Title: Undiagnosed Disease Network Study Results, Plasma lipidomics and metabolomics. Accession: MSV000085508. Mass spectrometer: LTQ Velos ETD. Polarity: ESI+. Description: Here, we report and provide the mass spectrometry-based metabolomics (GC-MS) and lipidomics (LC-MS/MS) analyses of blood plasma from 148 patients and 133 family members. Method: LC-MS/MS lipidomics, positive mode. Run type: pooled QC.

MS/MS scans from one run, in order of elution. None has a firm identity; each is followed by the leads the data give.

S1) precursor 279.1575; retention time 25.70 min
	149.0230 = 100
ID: Likely formula C16H22O4 ([M+H]+, ion C16H23O4+). Likely class: Benzene and substituted derivatives. Confidence 0.78.
Possible structures for C16H22O4 [M+H]+ (probability): Dibutyl phthalate, CCCCOC(=O)c1ccccc1C(=O)OCCCC (27%) | Diisobutyl phthalate, CC(C)COC(=O)c1ccccc1C(=O)OCC(C)C (8%) | Octyl hydrogen phthalate, CCCCCCCCOC(=O)c1ccccc1C(=O)O (7%) | none of these (58%)
Fragment ions: 149.0230 C8H5O3+ loss of C8H18O

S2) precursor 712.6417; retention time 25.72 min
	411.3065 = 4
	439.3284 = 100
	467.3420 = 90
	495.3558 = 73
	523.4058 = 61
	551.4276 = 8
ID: Ion formula probably C43H86NO6+. Much of the strong signal is not assigned to this ion.

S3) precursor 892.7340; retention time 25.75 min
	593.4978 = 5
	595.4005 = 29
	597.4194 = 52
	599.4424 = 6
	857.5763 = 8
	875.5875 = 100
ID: Ion formula C57H98NO6+; adduct and structure open. This scan alone may not settle the call. Much of the strong signal is not assigned to this ion.

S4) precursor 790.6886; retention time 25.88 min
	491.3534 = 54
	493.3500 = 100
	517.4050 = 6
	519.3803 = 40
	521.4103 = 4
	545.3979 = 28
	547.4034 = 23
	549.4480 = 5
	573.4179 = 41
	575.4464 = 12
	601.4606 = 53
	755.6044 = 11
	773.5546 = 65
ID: Ion formula probably C49H92NO6+. This scan alone may not settle the call. Much of the strong signal is not assigned to this ion.

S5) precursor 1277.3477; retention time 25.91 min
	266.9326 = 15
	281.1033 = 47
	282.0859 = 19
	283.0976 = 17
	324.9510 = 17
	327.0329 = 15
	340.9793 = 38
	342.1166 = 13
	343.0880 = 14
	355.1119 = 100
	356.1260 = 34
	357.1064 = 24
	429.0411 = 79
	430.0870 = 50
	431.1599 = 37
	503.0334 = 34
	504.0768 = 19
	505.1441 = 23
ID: Reads as siloxane background ion. This scan alone may not settle the call. Confidence 0.93.

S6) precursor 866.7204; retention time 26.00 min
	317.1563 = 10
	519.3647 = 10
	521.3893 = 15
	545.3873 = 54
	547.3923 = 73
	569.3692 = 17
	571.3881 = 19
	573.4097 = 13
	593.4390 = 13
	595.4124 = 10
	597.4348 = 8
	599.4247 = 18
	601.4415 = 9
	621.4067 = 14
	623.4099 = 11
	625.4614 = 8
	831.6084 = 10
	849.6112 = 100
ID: Ion formula probably C55H96NO6+. Much of the strong signal is not assigned to this ion.

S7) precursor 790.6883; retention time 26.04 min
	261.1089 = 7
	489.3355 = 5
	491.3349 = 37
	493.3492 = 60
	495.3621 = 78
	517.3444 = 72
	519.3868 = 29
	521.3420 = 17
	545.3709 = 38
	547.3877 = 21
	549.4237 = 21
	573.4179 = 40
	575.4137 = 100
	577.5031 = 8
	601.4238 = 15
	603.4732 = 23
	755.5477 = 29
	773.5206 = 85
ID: Ion formula C49H92NO6+; adduct and structure open. This scan alone may not settle the call. Much of the strong signal is not assigned to this ion.

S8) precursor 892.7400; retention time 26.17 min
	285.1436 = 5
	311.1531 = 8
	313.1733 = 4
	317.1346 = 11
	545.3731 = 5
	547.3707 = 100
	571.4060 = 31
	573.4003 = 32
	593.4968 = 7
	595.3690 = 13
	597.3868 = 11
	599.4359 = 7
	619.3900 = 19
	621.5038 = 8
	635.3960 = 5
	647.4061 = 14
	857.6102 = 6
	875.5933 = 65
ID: Ion formula C57H98NO6+; adduct and structure open. This scan alone may not settle the call. Much of the strong signal is not assigned to this ion.

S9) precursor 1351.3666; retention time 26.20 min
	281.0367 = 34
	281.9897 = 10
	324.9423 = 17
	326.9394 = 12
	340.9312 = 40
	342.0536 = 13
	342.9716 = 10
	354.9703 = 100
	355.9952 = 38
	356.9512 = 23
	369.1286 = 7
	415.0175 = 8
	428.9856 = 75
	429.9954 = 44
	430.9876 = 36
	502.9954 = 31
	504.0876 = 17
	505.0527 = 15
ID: Reads as siloxane background ion. This scan alone may not settle the call. Confidence 0.93.

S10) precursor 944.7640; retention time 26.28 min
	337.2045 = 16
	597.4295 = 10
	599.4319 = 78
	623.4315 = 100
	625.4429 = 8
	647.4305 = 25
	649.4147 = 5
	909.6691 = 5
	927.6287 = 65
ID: Ion formula probably C61H102NO6+. This scan alone may not settle the call. Confidence 0.77.
Fragment ions: 647.4305 C41H59O6+ | 625.4429 C39H61O6+ | 623.4315 C39H59O6+ | 337.2045 C22H27NO2+•

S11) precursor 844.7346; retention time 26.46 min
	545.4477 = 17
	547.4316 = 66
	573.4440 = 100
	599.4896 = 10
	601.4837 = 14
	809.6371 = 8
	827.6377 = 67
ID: Ion formula probably C53H98NO6+.

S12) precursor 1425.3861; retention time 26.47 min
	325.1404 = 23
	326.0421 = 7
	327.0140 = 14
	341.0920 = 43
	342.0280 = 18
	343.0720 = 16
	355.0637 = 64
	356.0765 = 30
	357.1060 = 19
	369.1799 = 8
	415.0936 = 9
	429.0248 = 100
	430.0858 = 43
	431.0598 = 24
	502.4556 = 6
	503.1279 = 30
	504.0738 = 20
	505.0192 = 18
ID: Reads as siloxane background ion. This scan alone may not settle the call. Confidence 0.93.

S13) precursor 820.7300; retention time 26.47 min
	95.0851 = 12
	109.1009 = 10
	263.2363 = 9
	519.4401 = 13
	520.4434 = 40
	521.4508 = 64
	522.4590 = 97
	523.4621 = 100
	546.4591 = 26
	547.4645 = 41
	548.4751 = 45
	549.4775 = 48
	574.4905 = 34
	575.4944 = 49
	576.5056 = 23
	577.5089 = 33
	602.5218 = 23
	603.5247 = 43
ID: Small ions: 109.1009 C8H13+, 95.0851 C7H11+.

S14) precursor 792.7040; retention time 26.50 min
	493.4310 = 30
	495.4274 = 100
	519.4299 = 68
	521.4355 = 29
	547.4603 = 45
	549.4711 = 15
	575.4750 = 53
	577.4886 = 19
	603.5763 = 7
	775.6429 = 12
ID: Ion formula C49H94NO6+; adduct and structure open. Likely class: Glycerolipids. This scan alone may not settle the call. Confidence 0.98.
Fragment ions: 549.4711 C34H63NO4+• | 547.4603 C34H61NO4+• | 519.4299 C32H57NO4+•

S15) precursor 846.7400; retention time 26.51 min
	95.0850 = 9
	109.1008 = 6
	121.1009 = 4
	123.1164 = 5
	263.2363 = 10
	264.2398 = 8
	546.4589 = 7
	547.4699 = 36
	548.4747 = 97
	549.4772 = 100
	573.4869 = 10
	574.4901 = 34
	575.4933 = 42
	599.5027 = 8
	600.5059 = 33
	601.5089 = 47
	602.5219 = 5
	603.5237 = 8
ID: Ion formula probably C53H98NO6+. The selected precursor is its M+2 isotope peak.
